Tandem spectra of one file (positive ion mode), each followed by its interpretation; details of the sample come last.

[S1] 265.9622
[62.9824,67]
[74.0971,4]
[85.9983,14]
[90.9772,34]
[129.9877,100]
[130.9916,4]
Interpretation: Reads as inorganic or metal-containing ion. Estimated probability 0.80. tR 739 s.

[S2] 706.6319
[57.0705,8] [C4H9+]
[59.0499,6] [C3H7O+]
[71.0860,5] [C5H11+]
[74.0970,28] [C4H12N+]
[89.0601,2]
[95.0861,2] [C7H11+]
[129.9884,2]
[303.3262,3]
[364.2821,2] [C20H39NNaO3+]
[706.6323,100] [C42H85NNaO5+ (precursor)]
Interpretation: Tentatively the lipid Cer 42:0;O4 (C42H85NO5, [M+Na]+). Estimated probability 0.60. tR 740 s.

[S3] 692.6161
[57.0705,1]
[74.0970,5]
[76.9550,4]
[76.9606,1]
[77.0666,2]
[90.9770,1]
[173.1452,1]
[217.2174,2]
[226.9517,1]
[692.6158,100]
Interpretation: Best ion formula, uncertain: C41H83NNaO5+. Another ion of the same compound would help confirm this. tR 740 s.

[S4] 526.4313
[57.0704,5] [C4H9+]
[74.0969,18]
[89.0602,100]
[90.0632,4]
[133.0860,43]
[134.0891,3]
[177.1119,10]
[223.1589,4]
[327.2002,4]
[455.4248,4]
Interpretation: Best ion formula, uncertain: C27H60NO8+. Likely class: Organooxygen compounds. Estimated probability 0.62. tR 740 s.
Ranked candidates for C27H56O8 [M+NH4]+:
CCCCCCCCCCCCCOCCOCCOCCOCCOCCOCCOCCO (24%)
CC(C)CCCCCCCCCCOCCOCCOCCOCCOCCOCCOCCO (3%)
CCCCCCCCCCCC(C)OCCOCCOCCOCCOCCOCCOCCO (in silico) (3%)
none of these (70%)

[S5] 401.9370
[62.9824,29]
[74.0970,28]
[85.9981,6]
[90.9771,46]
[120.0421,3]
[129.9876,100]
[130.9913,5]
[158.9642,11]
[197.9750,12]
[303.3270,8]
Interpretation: Reads as inorganic or metal-containing ion. Estimated probability 0.80. tR 740 s.

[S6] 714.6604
[57.0706,27] [C4H9+]
[60.0451,100] [C2H6NO+]
[69.0705,20] [C5H9+]
[74.0970,50] [C4H12N+]
[81.0704,24] [C6H9+]
[83.0861,19] [C6H11+]
[95.0861,21] [C7H11+]
[278.2841,46] [C19H36N+]
[296.2944,67]
[314.3047,17]
Interpretation: Tentatively the lipid Cer 43:0;O5 (C43H87NO6, [M+H]+). Estimated probability 0.52. tR 740 s.

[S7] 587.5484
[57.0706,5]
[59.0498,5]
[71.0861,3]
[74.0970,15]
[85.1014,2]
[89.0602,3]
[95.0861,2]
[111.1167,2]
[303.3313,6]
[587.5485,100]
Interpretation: Low-mass fragments fit 111.1167 C8H15+, 95.0861 C7H11+, 89.0602 C4H9O2+, 85.1014 C6H13+, 74.0970 C4H12N+, 71.0861 C5H11+, 59.0498 C3H7O+. Often a marker: 89.0602 (polyethylene glycol unit); isomers are possible. No formula scored well. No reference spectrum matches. tR 741 s.

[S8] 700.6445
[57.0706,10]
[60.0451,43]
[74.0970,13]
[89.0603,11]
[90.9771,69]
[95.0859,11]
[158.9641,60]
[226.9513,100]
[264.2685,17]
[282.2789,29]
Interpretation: Best ion formula, uncertain: C42H86NO6+. Another ion of the same compound would help confirm this. Much of the strong signal is not assigned to this ion. tR 741 s.

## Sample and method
Mass spectrometer: Q Exactive HF
Sample: run type: blank
Study: Tuebingen Forest Soil Meta-Metabolome
Repository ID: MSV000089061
